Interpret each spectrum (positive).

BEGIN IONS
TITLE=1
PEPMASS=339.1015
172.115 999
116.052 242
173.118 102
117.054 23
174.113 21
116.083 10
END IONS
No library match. Formula candidates: C15H19N2O5S+ (score 0.27, explains 100%). Observed at 11.4 min.

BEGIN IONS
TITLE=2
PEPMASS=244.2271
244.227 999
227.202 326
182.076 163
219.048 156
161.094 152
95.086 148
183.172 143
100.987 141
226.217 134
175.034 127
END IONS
Best ion formula, uncertain: C14H30NO2+. Observed at 8.1 min.

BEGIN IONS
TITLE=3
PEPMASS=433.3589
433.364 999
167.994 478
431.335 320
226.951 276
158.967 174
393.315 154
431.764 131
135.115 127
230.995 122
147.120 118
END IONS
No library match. No confident formula. Observed at 14.1 min.

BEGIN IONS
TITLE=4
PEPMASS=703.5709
184.073 999
703.573 359 C39H80N2O6P+ precursor
561.523 121
150.124 99
701.571 66
562.529 63 C33H73NO3P+
158.965 60
185.077 57
151.130 47
226.952 47
END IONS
A weak lead: SM 34:1;O2, C39H79N2O6P, [M+H]+. Confidence 0.56. Observed at 13.2 min.

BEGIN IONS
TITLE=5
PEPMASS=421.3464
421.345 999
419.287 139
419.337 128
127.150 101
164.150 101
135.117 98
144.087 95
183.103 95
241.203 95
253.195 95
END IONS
Best ion formula, uncertain: C30H45O+. This scan alone may not settle the call. Observed at 14.2 min.

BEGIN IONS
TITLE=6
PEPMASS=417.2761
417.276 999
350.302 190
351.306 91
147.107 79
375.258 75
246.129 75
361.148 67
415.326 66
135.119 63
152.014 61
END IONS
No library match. No confident formula. Observed at 12.0 min.

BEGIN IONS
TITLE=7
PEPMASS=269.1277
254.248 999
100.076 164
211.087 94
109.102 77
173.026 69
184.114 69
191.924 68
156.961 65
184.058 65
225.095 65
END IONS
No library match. No confident formula. Small ions: 109.102 C8H13+. Observed at 7.3 min.

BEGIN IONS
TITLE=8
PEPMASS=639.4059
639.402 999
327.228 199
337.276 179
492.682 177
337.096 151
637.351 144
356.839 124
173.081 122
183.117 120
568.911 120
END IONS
Best ion formula, uncertain: C33H60NaO10+. This ion alone may not settle the call. Observed at 10.3 min.

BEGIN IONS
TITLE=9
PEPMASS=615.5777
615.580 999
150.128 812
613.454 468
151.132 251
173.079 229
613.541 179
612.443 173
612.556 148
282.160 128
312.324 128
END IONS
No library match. No confident formula. Small ions: 150.128 C10H16N+. Observed at 13.4 min.

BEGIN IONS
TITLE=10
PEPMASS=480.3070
339.287 999 C21H39O3+
340.292 136
256.980 114
439.135 108
457.494 105
224.898 104
289.166 99
130.889 96
245.084 92
416.769 88
END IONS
Best ion formula, uncertain: C23H47NO7P+. Class: Glycerophospholipids. Confidence 0.83. Observed at 9.2 min.

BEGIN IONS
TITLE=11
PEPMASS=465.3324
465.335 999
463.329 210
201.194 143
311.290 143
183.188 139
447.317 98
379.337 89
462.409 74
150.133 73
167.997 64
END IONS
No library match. No confident formula. Mass differences fit H2O to 447.317. Observed at 12.9 min.

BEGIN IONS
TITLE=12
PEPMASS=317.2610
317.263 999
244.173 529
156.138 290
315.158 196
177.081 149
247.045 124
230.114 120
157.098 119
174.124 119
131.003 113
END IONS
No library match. No confident formula. Observed at 7.4 min.

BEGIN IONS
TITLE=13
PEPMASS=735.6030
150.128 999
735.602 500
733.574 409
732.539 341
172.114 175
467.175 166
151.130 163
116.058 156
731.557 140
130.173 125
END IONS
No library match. No confident formula. Small ions: 150.128 C10H16N+. Observed at 14.3 min.

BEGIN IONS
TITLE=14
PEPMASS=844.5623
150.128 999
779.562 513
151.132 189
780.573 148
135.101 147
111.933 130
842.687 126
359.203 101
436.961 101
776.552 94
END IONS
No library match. No confident formula. Small ions: 150.128 C10H16N+, 135.101 C6H15O3+. Observed at 14.4 min.

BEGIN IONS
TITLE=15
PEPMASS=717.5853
184.073 999
417.283 413 C21H42N2O4P+
717.581 233 C40H82N2O6P+ precursor
400.282 175 C18H43NO6P+
378.339 153
332.944 149
407.285 142
448.949 142
380.054 135
694.967 133
END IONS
A weak lead: SM 35:1;O2, C40H81N2O6P, [M+H]+. This scan alone may not settle the call. Confidence 0.66. Observed at 11.4 min.

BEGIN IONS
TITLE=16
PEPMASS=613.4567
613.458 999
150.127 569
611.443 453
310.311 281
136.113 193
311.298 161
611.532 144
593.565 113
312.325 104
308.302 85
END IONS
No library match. No confident formula. Small ions: 136.113 C9H14N+. Observed at 14.3 min.

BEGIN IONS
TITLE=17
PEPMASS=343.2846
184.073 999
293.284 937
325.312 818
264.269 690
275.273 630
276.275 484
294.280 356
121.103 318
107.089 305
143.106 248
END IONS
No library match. No confident formula. Observed at 12.7 min.

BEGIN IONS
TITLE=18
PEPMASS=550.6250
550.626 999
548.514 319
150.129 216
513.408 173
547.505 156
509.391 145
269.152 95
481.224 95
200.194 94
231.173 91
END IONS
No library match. No confident formula. Small ions: 150.129 C10H16N+. Observed at 13.2 min.

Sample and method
Organism or sample type: Streptococcus pneumoniae
Acquired on: maXis
Sample metadata: material: biofilm extract
Data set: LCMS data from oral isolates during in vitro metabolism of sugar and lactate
